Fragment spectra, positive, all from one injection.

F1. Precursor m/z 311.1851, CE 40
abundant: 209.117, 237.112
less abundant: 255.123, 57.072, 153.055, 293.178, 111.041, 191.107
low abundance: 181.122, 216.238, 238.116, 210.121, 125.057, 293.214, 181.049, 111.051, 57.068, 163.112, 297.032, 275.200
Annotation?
Ion C17H27O5+, likely [M+H]+ of C17H26O5; structure open. The spectrum may be mixed. RT 395 s.
Peaks: 255.123 = C13H19O5+ (C4H8 lost); 237.112 = C13H17O4+ (C4H10O lost); 209.117 = C12H17O3+ (C5H10O2 lost); 191.107 = C12H15O2+ (C5H12O3 lost); 181.122 = C11H17O2+ (C6H10O3 lost); 153.055 = C8H9O3+ (C9H18O2 lost)

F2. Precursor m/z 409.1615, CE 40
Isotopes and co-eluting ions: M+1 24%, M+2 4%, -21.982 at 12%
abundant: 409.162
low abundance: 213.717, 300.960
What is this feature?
Tentative composition C22H26NaO6+. A better scan would help confirm this. RT 395 s.

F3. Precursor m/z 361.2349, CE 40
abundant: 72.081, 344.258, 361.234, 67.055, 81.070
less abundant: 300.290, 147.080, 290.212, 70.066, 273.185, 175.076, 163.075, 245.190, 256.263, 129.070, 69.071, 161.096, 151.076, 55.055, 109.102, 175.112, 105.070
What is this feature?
By mass alone: 129.070 C10H9+, 109.102 C8H13+, 105.070 C8H9+, 81.070 C6H9+, 72.081 C4H10N+, 70.066 C4H8N+, 69.071 C5H9+, 67.055 C5H7+, 55.055 C4H7+. Possible markers: 70.066 (proline immonium). The spectrum may be mixed. RT 395 s.

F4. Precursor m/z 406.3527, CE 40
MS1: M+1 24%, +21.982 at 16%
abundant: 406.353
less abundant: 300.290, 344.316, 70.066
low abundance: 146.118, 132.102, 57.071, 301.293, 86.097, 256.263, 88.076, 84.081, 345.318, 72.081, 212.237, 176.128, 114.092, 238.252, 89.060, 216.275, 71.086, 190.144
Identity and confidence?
[M+H]+ of C22H47NO5; a weak lead is CCCCCCCCCCCCN(CCOCCO)CCOCCOCCO or something close to it. Class: Organonitrogen compounds. RT 396 s.
Peaks: 406.353 = C22H48NO5+ (precursor); 344.316 = C20H42NO3+ (C2H6O2 lost); 300.290 = C18H38NO2+ (C4H10O3 lost); 256.263 = C16H34NO+ (C6H14O4 lost); 212.237 = C14H30N+ (C8H18O5 lost); 176.128 = C8H18NO3+; 146.118 = C7H16NO2+; 132.102 = C6H14NO2+; 114.092 = C6H12NO+; 88.076 = C4H10NO+; 86.097 = C5H12N+; 84.081 = C5H10N+; 72.081 = C4H10N+; 70.066 = C4H8N+; 57.071 = C4H9+
Candidates for C22H47NO5 [M+H]+, with the chance of each: CCCCCCCCCCCCN(CCOCCO)CCOCCOCCO: 0.70; CCCCCCCCCCCCN(CCO)CCOCCOCCOCCO: 0.03; something else: 0.27

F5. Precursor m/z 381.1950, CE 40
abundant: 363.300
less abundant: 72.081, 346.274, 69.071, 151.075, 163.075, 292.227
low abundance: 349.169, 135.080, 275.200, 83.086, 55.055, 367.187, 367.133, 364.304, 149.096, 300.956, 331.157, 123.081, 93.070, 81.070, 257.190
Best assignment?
By mass alone: 83.086 C6H11+, 72.081 C4H10N+, 69.071 C5H9+, 55.055 C4H7+. The spectrum may be mixed. RT 397 s.

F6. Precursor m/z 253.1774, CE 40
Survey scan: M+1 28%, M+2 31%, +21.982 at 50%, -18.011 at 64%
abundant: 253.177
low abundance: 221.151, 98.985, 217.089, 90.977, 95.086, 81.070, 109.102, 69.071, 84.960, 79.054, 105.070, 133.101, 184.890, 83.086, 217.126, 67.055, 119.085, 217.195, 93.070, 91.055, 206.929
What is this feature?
Precursor loses CH4O to 221.151. By mass alone: 83.086 C6H11+, 69.071 C5H9+. RT 394 s.

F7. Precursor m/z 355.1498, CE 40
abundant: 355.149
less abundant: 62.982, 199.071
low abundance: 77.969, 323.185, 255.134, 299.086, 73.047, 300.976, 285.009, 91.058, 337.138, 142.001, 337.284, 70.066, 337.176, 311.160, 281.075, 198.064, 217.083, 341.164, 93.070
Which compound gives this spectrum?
Tentative composition C16H23N2O7+. This spectrum alone may not be enough to confirm it. The spectrum may be mixed. RT 395 s.

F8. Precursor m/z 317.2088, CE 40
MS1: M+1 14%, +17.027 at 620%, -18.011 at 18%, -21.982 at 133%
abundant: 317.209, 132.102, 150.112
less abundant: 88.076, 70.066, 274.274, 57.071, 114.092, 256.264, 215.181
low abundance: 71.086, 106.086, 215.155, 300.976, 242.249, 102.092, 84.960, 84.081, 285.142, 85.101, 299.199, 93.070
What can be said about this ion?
By mass alone: 150.112 C6H16NO3+, 114.092 C6H12NO+, 106.086 C4H12NO2+, 88.076 C4H10NO+, 71.086 C5H11+, 70.066 C4H8N+, 57.071 C4H9+. Possible markers: 70.066 (proline immonium). RT 394 s.

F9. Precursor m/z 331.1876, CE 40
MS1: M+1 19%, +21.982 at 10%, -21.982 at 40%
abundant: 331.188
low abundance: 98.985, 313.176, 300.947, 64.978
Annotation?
Tentative composition C18H28NaO4+. A better scan would help confirm this. RT 395 s.

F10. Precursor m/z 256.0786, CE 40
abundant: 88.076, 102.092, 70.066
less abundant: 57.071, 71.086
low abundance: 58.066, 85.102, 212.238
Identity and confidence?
Formula candidates: C15H14NOS+ (score 0.84, explains 95%); C9H15NNaO6+ (score 0.15, explains 95%). Top candidate: [M+H]+ of C15H13NOS. Under C15H14NOS+: fragment formulas: 70.066 C4H8N+, 58.066 C3H8N+. The spectrum may be mixed. RT 397 s.

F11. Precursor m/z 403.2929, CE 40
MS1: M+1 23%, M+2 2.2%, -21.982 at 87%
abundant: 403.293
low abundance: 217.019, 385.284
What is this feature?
The ion is C22H40N2NaO3+. A better scan would help confirm this. RT 395 s.

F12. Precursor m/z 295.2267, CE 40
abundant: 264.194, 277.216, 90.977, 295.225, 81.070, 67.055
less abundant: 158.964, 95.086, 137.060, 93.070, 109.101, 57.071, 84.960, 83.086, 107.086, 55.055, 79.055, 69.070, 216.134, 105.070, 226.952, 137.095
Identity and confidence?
The ion is C18H31O3+. The spectrum may be mixed. RT 395 s.
Peaks: 295.225 = C18H31O3+ (precursor); 277.216 = C18H29O2+ (H2O lost); 137.060 = C8H9O2+ (C10H22O lost); 109.101 = C8H13+ (C10H18O3 lost); 107.086 = C8H11+ (C10H20O3 lost); 105.070 = C8H9+ (C10H22O3 lost); 95.086 = C7H11+; 93.070 = C7H9+; 83.086 = C6H11+; 81.070 = C6H9+; 79.055 = C6H7+; 69.070 = C5H9+; 67.055 = C5H7+; 57.071 = C4H9+; 55.055 = C4H7+

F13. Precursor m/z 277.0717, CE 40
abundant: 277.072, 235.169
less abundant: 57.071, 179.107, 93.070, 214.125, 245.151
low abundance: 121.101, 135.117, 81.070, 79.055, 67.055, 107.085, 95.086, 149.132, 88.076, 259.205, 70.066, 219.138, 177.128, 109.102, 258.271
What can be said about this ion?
Tentative composition C14H13O6+. This spectrum alone may not be enough to confirm it. The spectrum may be mixed. RT 397 s.

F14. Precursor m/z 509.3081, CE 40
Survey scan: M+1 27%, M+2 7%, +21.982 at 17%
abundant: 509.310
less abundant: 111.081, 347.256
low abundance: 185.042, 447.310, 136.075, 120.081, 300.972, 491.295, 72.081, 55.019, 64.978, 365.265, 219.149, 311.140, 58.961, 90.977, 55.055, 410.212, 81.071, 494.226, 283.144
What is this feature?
Precursor loses C6H10O5 to 347.256. By mass alone: 120.081 C8H10N+, 111.081 C7H11O+, 72.081 C4H10N+, 55.019 C3H3O+. Possible markers: 120.081 (phenylalanine immonium). RT 395 s.

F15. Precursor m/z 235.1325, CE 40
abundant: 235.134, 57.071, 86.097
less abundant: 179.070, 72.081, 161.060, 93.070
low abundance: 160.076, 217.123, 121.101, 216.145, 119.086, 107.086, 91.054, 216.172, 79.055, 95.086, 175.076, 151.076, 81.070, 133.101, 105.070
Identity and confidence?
Precursor loses C4H8 to 179.070. By mass alone: 133.101 C10H13+, 121.101 C9H13+, 119.086 C9H11+, 107.086 C8H11+, 105.070 C8H9+, 95.086 C7H11+, 93.070 C7H9+, 91.054 C7H7+, 86.097 C5H12N+, 81.070 C6H9+, 79.055 C6H7+, 72.081 C4H10N+, 57.071 C4H9+. Possible markers: 86.097 (leucine or isoleucine immonium). The spectrum may be mixed. RT 395 s.

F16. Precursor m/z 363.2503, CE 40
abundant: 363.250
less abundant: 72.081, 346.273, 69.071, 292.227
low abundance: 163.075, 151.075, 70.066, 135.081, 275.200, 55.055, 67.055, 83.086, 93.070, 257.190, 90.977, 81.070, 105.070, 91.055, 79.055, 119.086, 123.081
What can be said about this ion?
By mass alone: 119.086 C9H11+, 105.070 C8H9+, 93.070 C7H9+, 91.055 C7H7+, 83.086 C6H11+, 81.070 C6H9+, 79.055 C6H7+, 72.081 C4H10N+, 70.066 C4H8N+, 69.071 C5H9+, 67.055 C5H7+, 55.055 C4H7+. Possible markers: 70.066 (proline immonium). The spectrum may be mixed. RT 394 s.

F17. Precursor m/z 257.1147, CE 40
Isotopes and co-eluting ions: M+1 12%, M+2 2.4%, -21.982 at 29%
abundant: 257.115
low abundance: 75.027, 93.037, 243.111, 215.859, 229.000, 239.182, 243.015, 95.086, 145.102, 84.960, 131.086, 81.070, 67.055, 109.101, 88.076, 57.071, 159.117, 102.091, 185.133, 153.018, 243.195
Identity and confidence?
Tentative composition C14H18NaO3+. Another ion of the same compound would help confirm this. RT 395 s.

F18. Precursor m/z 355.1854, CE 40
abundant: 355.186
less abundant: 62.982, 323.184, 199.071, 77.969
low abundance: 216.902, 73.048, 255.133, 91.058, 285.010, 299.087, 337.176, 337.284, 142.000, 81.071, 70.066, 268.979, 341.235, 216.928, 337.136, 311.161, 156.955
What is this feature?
Likely calcium adduct ion: CaC17H33NO2S+. A better scan would help confirm this. The spectrum may be mixed. RT 394 s.

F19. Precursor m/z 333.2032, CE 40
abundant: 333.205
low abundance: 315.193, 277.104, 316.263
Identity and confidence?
Tentative composition C18H30NaO4+. The spectrum may be mixed. RT 395 s.

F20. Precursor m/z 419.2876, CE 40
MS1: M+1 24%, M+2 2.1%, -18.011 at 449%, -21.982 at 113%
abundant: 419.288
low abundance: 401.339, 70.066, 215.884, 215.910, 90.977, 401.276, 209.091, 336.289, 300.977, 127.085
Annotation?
Tentative composition C22H40N2NaO4+. Another ion of the same compound would help confirm this. RT 395 s.

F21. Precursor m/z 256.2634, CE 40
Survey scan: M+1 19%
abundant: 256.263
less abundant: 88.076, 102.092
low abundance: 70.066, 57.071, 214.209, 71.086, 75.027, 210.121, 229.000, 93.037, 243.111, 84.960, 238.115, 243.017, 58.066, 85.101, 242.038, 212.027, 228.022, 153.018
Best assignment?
[M+H]+ of C16H33NO; a weak lead is 4-Dodecylmorpholine, CCCCCCCCCCCCN1CCOCC1 or something close to it. Class: Organonitrogen compounds. RT 396 s.
Peaks: 256.263 = C16H34NO+ (precursor); 102.092 = C5H12NO+ (C11H22 lost); 88.076 = C4H10NO+ (C12H24 lost); 85.101 = C6H13+ (C10H21NO lost); 71.086 = C5H11+ (C11H23NO lost); 70.066 = C4H8N+ (C12H26O lost); 58.066 = C3H8N+ (C13H26O lost); 57.071 = C4H9+ (C12H25NO lost)
Candidates, with the chance of each: 4-Dodecylmorpholine, CCCCCCCCCCCCN1CCOCC1 as [M+H]+: 0.57; Lauryldiethanolamine, CCCCCCCCCCCCN(CCO)CCO as [M+H-H2O]+: 0.13; something else: 0.30

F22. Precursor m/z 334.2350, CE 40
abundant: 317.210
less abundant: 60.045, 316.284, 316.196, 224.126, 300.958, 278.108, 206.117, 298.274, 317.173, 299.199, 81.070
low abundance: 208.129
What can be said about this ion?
Precursor loses NH3 to 317.210. By mass alone: 81.070 C6H9+, 60.045 C2H6NO+. The spectrum may be mixed. RT 396 s.

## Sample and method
Source: Triticum aestivum
MS platform: Thermo Q Exactive HF-X Orbitrap
This injection: extract: 80% methanol; strain: Zhoumai 22; material: grain; method: positive polarity, C18; sample source: wheat grains; chromatography: Reversed phase; Thermo Hypersil GOLD C18 (100 x 2.1mm, 1.9um)
Study: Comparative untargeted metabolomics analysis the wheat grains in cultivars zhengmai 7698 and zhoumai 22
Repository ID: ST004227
